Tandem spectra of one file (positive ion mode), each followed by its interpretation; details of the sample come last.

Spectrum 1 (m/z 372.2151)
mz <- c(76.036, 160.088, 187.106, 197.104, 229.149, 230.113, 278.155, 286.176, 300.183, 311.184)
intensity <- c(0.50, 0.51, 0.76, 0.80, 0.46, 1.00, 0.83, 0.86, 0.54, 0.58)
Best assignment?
No confident formula. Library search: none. tR 173 s.

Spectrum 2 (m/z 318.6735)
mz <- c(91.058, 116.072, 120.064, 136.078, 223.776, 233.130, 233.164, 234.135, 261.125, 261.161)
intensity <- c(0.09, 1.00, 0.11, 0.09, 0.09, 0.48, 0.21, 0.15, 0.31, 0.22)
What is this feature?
By mass alone: 116.072 C5H10NO2+. No confident formula. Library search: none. tR 189 s.

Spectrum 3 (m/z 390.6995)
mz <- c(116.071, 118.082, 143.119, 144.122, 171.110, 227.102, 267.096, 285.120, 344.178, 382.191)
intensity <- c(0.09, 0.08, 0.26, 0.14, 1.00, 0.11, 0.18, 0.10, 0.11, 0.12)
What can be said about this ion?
By mass alone: 144.122 C5H14N5+, 116.071 C5H10NO2+. No confident formula. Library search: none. tR 191 s.

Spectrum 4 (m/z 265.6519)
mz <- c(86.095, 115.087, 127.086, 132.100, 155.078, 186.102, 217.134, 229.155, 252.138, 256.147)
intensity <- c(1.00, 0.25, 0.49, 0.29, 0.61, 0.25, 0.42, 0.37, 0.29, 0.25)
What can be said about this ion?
No confident formula. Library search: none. tR 192 s.

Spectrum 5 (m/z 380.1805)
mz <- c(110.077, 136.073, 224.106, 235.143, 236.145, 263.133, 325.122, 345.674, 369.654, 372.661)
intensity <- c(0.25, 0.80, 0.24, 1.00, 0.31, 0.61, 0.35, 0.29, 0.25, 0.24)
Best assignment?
Candidate ion formulas, none certain: C18H26N3O6+ (score 0.09, explains 69%). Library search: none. tR 201 s.

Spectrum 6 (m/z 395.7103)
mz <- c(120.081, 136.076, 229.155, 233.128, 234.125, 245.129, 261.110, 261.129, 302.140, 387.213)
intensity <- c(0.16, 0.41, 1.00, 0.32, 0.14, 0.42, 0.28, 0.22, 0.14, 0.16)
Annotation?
By mass alone: 120.081 C8H10N+. Often a marker: 120.081 (phenylalanine immonium); isomers are possible. No confident formula. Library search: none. tR 204 s.

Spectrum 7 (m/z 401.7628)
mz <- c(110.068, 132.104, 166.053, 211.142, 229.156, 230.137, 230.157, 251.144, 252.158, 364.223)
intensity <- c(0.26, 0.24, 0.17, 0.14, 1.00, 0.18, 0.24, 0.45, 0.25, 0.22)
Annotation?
No confident formula. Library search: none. tR 216 s.

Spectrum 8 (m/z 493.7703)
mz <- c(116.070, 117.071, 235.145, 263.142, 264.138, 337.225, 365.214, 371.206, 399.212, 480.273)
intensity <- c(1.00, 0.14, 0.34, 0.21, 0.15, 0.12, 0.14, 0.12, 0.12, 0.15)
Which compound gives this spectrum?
By mass alone: 116.070 C5H10NO2+. No confident formula. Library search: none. tR 217 s.

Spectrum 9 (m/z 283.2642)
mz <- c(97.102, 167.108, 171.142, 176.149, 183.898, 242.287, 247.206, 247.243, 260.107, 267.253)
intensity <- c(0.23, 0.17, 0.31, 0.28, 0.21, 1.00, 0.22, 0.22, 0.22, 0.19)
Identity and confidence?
Losses from the precursor: 2 H2O to 247.243. By mass alone: 97.102 C7H13+. No confident formula. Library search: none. tR 363 s.

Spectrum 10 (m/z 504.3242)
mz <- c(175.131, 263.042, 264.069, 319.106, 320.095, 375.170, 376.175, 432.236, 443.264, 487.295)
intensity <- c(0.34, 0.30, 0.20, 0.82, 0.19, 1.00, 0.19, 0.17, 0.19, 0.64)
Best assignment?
Ion formula probably C29H47NO4P+. Another ion of the same compound would help confirm this. Confidence 0.86. tR 415 s.
Peak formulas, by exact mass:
487.295 C29H44O4P+ (loss of NH3)
375.170 C21H28O4P+
319.106 C17H20O4P+

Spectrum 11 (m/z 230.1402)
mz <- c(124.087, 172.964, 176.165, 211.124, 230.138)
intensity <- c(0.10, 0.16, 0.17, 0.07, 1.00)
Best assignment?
Ion formula probably C12H16N5+. Another ion of the same compound would help confirm this. tR 486 s.

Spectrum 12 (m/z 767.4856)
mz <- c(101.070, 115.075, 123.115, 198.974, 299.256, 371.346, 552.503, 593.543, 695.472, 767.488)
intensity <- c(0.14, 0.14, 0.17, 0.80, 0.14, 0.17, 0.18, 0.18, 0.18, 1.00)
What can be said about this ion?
By mass alone: 101.070 C4H9N2O+. No confident formula. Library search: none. tR 567 s.

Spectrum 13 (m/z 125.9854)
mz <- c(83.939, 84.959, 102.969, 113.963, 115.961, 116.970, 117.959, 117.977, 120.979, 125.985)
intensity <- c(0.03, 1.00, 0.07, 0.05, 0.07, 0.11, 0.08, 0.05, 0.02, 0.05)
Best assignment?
Reads as inorganic or metal-containing ion. Confidence 0.80. tR 600 s.

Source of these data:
Organism: Staphylococcus aureus
Mass spectrometer: maXis
Material: bacterial isolate extract
Extract: ethyl acetate/methanol 50/50, SPE Oasis HLB
Clinical group: atopic dermatitis
Project: Staphylococcus aureus with Solid Phase Extraction
Repository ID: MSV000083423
